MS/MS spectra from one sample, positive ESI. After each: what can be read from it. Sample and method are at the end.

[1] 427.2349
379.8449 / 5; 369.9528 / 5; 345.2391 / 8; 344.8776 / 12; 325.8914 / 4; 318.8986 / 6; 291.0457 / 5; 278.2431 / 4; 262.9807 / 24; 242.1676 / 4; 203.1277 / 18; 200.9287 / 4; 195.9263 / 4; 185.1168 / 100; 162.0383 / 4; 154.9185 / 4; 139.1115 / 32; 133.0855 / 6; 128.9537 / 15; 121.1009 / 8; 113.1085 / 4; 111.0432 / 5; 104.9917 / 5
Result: Fragments with one fitting formula: 139.1115 C9H15O+, 133.0855 C6H13O3+, 121.1009 C9H13+. No confident formula. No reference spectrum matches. It comes off at 5.0 min.

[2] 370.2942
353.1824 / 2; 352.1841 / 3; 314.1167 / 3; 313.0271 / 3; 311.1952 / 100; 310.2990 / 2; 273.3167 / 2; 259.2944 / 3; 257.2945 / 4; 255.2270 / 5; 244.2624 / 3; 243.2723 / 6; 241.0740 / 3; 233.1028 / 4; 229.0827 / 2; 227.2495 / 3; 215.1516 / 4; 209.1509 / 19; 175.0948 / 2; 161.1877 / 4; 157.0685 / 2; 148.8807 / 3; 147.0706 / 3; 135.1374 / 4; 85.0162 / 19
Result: Tentative composition C21H40NO4+. Some main peaks are unassigned, so the spectrum may be mixed. It comes off at 5.1 min.

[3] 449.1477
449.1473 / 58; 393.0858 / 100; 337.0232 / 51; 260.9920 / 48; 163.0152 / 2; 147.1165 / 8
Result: Precursor loses C4H8 to 393.0858. Fragments with one fitting formula: 147.1165 C11H15+. Tentative formulas, best first: C19H31O8P2+ 0.42; C24H27NaO5P+ 0.12. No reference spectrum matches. It comes off at 5.1 min.

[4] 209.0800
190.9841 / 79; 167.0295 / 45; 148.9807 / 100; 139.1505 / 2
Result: Tentative composition C11H13O4+. A better scan would help confirm this. Some main peaks are unassigned, so the spectrum may be mixed. It comes off at 5.4 min.

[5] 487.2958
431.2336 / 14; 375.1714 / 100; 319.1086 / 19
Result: Precursor loses C4H8 to 431.2336. Fragments: 431.2336 C25H36O4P+, 375.1714 C21H28O4P+, 319.1086 C17H20O4P+. Tentatively CC(C)(C)c1cc2c(c(C(C)(C)C)c1)OP(=O)(O)Oc1c(cc(C(C)(C)C)cc1C(C)(C)C)C2 (C29H43O4P, [M+H]+). Class: Organic phosphoric acids and derivatives. Estimated probability 0.54. It comes off at 5.4 min.
Ranked candidates for C29H43O4P [M+H]+: CC(C)(C)c1cc2c(c(C(C)(C)C)c1)OP(=O)(O)Oc1c(cc(C(C)(C)C)cc1C(C)(C)C)C2 0.54; CC(C)(C)c1ccc2c(C(C)(C)C)c1Cc1c(C(C)(C)C)ccc(c1C(C)(C)C)OP(=O)(O)O2 0.04; COP1(=O)Oc2c(cc(C(C)(C)C)cc2C(C)(C)C)-c2cc(C(C)(C)C)cc(C(C)(C)C)c2O1 0.04; CC(C)(C)c1cc2c(c(C(C)(C)C)c1)Cc1c(cc(C(C)(C)C)cc1C(C)(C)C)OP(=O)(O)O2 0.04; not listed 0.34

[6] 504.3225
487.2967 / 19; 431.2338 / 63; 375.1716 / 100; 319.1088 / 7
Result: Precursor loses NH3 to 487.2967. Tentative composition C29H47NO4P+. Estimated probability 0.59. It comes off at 5.4 min.
Ranked candidates for C29H43O4P [M+NH4]+: CC(C)(C)c1cc2c(c(C(C)(C)C)c1)OP(=O)(O)Oc1c(cc(C(C)(C)C)cc1C(C)(C)C)C2 0.47; not listed 0.53

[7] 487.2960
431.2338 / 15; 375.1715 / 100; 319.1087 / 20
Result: Precursor loses C4H8 to 431.2338. Peaks explained: 431.2338 C25H36O4P+, 375.1715 C21H28O4P+, 319.1087 C17H20O4P+. Tentatively CC(C)(C)c1cc2c(c(C(C)(C)C)c1)OP(=O)(O)Oc1c(cc(C(C)(C)C)cc1C(C)(C)C)C2 (C29H43O4P, [M+H]+). Class: Organic phosphoric acids and derivatives. Estimated probability 0.54. It comes off at 5.6 min.
Ranked candidates for C29H43O4P [M+H]+: CC(C)(C)c1cc2c(c(C(C)(C)C)c1)OP(=O)(O)Oc1c(cc(C(C)(C)C)cc1C(C)(C)C)C2 0.54; CC(C)(C)c1ccc2c(C(C)(C)C)c1Cc1c(C(C)(C)C)ccc(c1C(C)(C)C)OP(=O)(O)O2 0.04; COP1(=O)Oc2c(cc(C(C)(C)C)cc2C(C)(C)C)-c2cc(C(C)(C)C)cc(C(C)(C)C)c2O1 0.04; CC(C)(C)c1cc2c(c(C(C)(C)C)c1)Cc1c(cc(C(C)(C)C)cc1C(C)(C)C)OP(=O)(O)O2 0.04; not listed 0.34

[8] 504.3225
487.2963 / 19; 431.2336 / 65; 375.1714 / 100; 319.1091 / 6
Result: Precursor loses NH3 to 487.2963. Assigned ions: 487.2963 C29H44O4P+, 431.2336 C25H36O4P+, 375.1714 C21H28O4P+, 319.1091 C17H20O4P+. Tentative composition C29H47NO4P+. Estimated probability 0.59. It comes off at 5.6 min.
Ranked candidates for C29H43O4P [M+NH4]+: CC(C)(C)c1cc2c(c(C(C)(C)C)c1)OP(=O)(O)Oc1c(cc(C(C)(C)C)cc1C(C)(C)C)C2 0.47; not listed 0.53

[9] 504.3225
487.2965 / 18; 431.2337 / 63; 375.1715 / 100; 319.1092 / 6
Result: Precursor loses NH3 to 487.2965. Fragments: 487.2965 C29H44O4P+, 431.2337 C25H36O4P+, 375.1715 C21H28O4P+. Tentative composition C29H47NO4P+. Estimated probability 0.59. It comes off at 5.7 min.
Ranked candidates for C29H43O4P [M+NH4]+: CC(C)(C)c1cc2c(c(C(C)(C)C)c1)OP(=O)(O)Oc1c(cc(C(C)(C)C)cc1C(C)(C)C)C2 0.47; not listed 0.53

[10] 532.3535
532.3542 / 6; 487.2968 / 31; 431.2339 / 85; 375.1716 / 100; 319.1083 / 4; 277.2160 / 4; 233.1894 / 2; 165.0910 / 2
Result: Precursor loses C2H7N to 487.2968. Tentative formulas, best first: C31H51NO4P+ 0.40. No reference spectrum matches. It comes off at 5.8 min.

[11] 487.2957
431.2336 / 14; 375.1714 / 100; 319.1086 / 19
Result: Precursor loses C4H8 to 431.2336. Assigned ions: 431.2336 C25H36O4P+, 375.1714 C21H28O4P+, 319.1086 C17H20O4P+. Tentatively CC(C)(C)c1cc2c(c(C(C)(C)C)c1)OP(=O)(O)Oc1c(cc(C(C)(C)C)cc1C(C)(C)C)C2 (C29H43O4P, [M+H]+). Class: Organic phosphoric acids and derivatives. Estimated probability 0.54. It comes off at 5.9 min.
Ranked candidates for C29H43O4P [M+H]+: CC(C)(C)c1cc2c(c(C(C)(C)C)c1)OP(=O)(O)Oc1c(cc(C(C)(C)C)cc1C(C)(C)C)C2 0.54; CC(C)(C)c1ccc2c(C(C)(C)C)c1Cc1c(C(C)(C)C)ccc(c1C(C)(C)C)OP(=O)(O)O2 0.04; COP1(=O)Oc2c(cc(C(C)(C)C)cc2C(C)(C)C)-c2cc(C(C)(C)C)cc(C(C)(C)C)c2O1 0.04; CC(C)(C)c1cc2c(c(C(C)(C)C)c1)Cc1c(cc(C(C)(C)C)cc1C(C)(C)C)OP(=O)(O)O2 0.04; not listed 0.34

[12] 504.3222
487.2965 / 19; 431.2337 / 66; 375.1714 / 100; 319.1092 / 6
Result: Precursor loses NH3 to 487.2965. Main product ions: 487.2965 C29H44O4P+, 431.2337 C25H36O4P+, 375.1714 C21H28O4P+, 319.1092 C17H20O4P+. Tentative composition C29H47NO4P+. Estimated probability 0.59. It comes off at 5.9 min.
Ranked candidates for C29H43O4P [M+NH4]+: CC(C)(C)c1cc2c(c(C(C)(C)C)c1)OP(=O)(O)Oc1c(cc(C(C)(C)C)cc1C(C)(C)C)C2 0.47; not listed 0.53

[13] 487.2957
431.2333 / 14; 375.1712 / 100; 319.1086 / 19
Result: Precursor loses C4H8 to 431.2333. Main product ions: 431.2333 C25H36O4P+, 375.1712 C21H28O4P+, 319.1086 C17H20O4P+. Tentatively CC(C)(C)c1cc2c(c(C(C)(C)C)c1)OP(=O)(O)Oc1c(cc(C(C)(C)C)cc1C(C)(C)C)C2 (C29H43O4P, [M+H]+). Class: Organic phosphoric acids and derivatives. Estimated probability 0.54. It comes off at 6.0 min.
Ranked candidates for C29H43O4P [M+H]+: CC(C)(C)c1cc2c(c(C(C)(C)C)c1)OP(=O)(O)Oc1c(cc(C(C)(C)C)cc1C(C)(C)C)C2 0.54; CC(C)(C)c1ccc2c(C(C)(C)C)c1Cc1c(C(C)(C)C)ccc(c1C(C)(C)C)OP(=O)(O)O2 0.04; COP1(=O)Oc2c(cc(C(C)(C)C)cc2C(C)(C)C)-c2cc(C(C)(C)C)cc(C(C)(C)C)c2O1 0.04; CC(C)(C)c1cc2c(c(C(C)(C)C)c1)Cc1c(cc(C(C)(C)C)cc1C(C)(C)C)OP(=O)(O)O2 0.04; not listed 0.34

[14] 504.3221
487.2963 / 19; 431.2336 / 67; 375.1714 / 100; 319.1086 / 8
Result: Precursor loses NH3 to 487.2963. Fragments: 431.2336 C25H36O4P+, 375.1714 C21H28O4P+. Tentative composition C29H47NO4P+. Estimated probability 0.59. It comes off at 6.0 min.
Ranked candidates for C29H43O4P [M+NH4]+: CC(C)(C)c1cc2c(c(C(C)(C)C)c1)OP(=O)(O)Oc1c(cc(C(C)(C)C)cc1C(C)(C)C)C2 0.47; not listed 0.53

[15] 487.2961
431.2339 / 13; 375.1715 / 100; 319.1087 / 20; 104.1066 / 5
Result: Precursor loses C4H8 to 431.2339. Tentatively CC(C)(C)c1cc2c(c(C(C)(C)C)c1)OP(=O)(O)Oc1c(cc(C(C)(C)C)cc1C(C)(C)C)C2 (C29H43O4P, [M+H]+). Class: Organic phosphoric acids and derivatives. Estimated probability 0.53. It comes off at 6.2 min.
Ranked candidates for C29H43O4P [M+H]+: CC(C)(C)c1cc2c(c(C(C)(C)C)c1)OP(=O)(O)Oc1c(cc(C(C)(C)C)cc1C(C)(C)C)C2 0.53; CC(C)(C)c1ccc2c(C(C)(C)C)c1Cc1c(C(C)(C)C)ccc(c1C(C)(C)C)OP(=O)(O)O2 0.04; COP1(=O)Oc2c(cc(C(C)(C)C)cc2C(C)(C)C)-c2cc(C(C)(C)C)cc(C(C)(C)C)c2O1 0.04; CC(C)(C)c1cc2c(c(C(C)(C)C)c1)Cc1c(cc(C(C)(C)C)cc1C(C)(C)C)OP(=O)(O)O2 0.04; not listed 0.35

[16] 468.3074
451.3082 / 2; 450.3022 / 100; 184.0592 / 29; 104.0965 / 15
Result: Tentative composition C22H47NO7P+. It comes off at 6.3 min.

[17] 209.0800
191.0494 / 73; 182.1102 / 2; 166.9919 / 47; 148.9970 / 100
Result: Tentative composition C11H13O4+. A better scan would help confirm this. Some main peaks are unassigned, so the spectrum may be mixed. It comes off at 6.3 min.

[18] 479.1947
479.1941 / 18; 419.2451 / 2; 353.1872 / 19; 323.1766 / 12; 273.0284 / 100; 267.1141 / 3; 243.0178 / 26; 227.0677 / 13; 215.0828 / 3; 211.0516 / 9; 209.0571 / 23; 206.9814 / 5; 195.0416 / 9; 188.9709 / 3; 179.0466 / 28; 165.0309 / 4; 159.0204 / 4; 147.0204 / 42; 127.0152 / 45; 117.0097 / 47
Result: Main product ions: 273.0284 C7H15O7P2+, 127.0152 C2H8O4P+. Likely formula C21H36O8P2 ([M+H]+, ion C21H37O8P2+). Estimated probability 0.81. It comes off at 6.4 min.
Ranked candidates for C21H36O8P2 [M+H]+: COP(=O)(OC)OCC1(CO)COP(Oc2ccc(C(C)(C)C)cc2C(C)(C)C)OC1 (in silico) 0.13; not listed 0.87

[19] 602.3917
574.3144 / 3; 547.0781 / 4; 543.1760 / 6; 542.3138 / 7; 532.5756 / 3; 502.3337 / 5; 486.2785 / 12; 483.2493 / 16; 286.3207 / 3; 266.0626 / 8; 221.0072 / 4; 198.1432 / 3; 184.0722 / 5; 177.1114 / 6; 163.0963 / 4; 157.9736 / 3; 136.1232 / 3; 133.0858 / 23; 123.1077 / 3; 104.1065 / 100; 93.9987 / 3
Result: Fragments with one fitting formula: 133.0858 C6H13O3+, 104.1065 C5H14NO+. Possible markers: 133.0858 (polyethylene glycol unit), 104.1065 (choline). No confident formula. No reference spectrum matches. It comes off at 6.7 min.

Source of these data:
Mass spectrometer: LTQ Velos ETD
Method: LC-MS/MS lipidomics, positive mode
Run type: pooled QC
Project: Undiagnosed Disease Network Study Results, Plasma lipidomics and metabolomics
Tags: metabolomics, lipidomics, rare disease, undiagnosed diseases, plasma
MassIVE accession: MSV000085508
